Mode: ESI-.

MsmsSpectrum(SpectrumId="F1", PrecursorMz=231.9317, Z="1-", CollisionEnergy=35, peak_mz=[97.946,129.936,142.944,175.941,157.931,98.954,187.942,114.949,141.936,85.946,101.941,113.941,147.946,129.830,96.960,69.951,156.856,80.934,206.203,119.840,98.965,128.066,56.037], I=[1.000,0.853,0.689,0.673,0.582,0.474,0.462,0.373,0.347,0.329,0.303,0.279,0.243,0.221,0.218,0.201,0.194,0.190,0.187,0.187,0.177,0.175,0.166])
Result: Likely inorganic or metal-containing ion. It comes off at 0.1 min.

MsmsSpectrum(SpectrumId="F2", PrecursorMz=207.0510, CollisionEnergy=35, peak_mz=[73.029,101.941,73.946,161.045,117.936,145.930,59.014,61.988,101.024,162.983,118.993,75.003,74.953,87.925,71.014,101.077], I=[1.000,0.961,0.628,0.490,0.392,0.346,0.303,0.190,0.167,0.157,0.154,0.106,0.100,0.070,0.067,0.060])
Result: The ion is C7H11O7-. Much of the strong signal is not assigned to this ion. It comes off at 0.2 min.

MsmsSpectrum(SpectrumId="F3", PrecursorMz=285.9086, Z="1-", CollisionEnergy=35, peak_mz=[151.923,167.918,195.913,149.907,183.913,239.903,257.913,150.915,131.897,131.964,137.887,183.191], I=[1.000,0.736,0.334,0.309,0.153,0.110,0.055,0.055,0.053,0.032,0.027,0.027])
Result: Likely inorganic or metal-containing ion. It comes off at 0.2 min.

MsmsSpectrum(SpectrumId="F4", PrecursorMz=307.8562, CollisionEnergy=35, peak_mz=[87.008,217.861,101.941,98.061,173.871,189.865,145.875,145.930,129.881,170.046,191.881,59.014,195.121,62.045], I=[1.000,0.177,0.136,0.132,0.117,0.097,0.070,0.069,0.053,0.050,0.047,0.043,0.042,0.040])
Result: Likely inorganic or metal-containing ion. The spectrum may be mixed. It comes off at 0.2 min.

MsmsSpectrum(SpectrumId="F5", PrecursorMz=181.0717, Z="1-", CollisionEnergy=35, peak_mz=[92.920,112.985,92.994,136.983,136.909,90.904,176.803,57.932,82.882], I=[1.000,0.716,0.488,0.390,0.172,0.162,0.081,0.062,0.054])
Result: Best ion formula, uncertain: C6H13O6-. A better scan would help confirm this. Much of the strong signal is not assigned to this ion. The spectrum may be mixed. It comes off at 0.2 min.

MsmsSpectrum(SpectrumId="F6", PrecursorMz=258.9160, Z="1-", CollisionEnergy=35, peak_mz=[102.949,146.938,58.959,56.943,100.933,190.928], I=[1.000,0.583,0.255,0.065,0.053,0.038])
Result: Likely inorganic or metal-containing ion. It comes off at 0.1 min.

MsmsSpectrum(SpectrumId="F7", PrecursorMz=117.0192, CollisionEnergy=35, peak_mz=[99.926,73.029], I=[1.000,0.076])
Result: The ion is C4H5O4-. Much of the strong signal is not assigned to this ion. The spectrum may be mixed. It comes off at 0.2 min.

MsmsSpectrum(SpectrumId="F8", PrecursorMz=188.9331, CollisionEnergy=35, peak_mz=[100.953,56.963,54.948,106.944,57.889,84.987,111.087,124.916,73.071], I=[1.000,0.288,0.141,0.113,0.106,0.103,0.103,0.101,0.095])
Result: Likely inorganic or metal-containing ion. It comes off at 0.2 min.

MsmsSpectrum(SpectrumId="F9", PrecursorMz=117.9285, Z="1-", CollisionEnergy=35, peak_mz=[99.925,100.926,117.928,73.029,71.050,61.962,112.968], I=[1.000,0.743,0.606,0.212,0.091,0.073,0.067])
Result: Likely inorganic or metal-containing ion. It comes off at 0.2 min.

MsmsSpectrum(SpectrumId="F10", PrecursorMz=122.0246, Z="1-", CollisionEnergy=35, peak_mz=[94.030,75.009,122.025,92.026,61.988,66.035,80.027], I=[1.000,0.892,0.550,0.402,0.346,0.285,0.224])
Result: Precursor loses CO to 94.030. No confident formula. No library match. It comes off at 0.2 min.

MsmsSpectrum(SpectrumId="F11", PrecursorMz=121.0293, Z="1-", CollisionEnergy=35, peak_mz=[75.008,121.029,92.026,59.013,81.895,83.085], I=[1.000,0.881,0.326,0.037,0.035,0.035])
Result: The ion is C7H5O2-. A better scan would help confirm this. It comes off at 0.1 min.

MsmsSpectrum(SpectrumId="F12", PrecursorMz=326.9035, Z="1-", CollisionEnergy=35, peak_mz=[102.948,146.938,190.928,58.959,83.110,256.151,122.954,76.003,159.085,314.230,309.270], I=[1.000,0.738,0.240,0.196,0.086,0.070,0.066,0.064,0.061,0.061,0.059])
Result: Likely inorganic or metal-containing ion. It comes off at 0.2 min.

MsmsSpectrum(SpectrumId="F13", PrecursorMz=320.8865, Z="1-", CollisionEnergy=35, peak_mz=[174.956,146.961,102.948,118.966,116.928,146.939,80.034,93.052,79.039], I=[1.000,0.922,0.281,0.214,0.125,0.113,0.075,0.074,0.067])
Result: Likely inorganic or metal-containing ion. It comes off at 0.1 min.

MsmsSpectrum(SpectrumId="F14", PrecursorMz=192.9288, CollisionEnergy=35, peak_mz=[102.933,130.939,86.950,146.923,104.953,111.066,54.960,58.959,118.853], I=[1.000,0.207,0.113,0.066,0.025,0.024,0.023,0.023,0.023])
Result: Likely inorganic or metal-containing ion. It comes off at 0.2 min.

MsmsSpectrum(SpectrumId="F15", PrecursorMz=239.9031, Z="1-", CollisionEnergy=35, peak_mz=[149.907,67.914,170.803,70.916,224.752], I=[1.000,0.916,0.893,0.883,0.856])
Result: Likely inorganic or metal-containing ion. It comes off at 0.2 min.

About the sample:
Species: Homo sapiens
Instrument: Thermo Fusion Tribrid Orbitrap
Treatment: before FMT-AID
Clinical group: ulcerative colitis
Material: colon biopsy
Sample: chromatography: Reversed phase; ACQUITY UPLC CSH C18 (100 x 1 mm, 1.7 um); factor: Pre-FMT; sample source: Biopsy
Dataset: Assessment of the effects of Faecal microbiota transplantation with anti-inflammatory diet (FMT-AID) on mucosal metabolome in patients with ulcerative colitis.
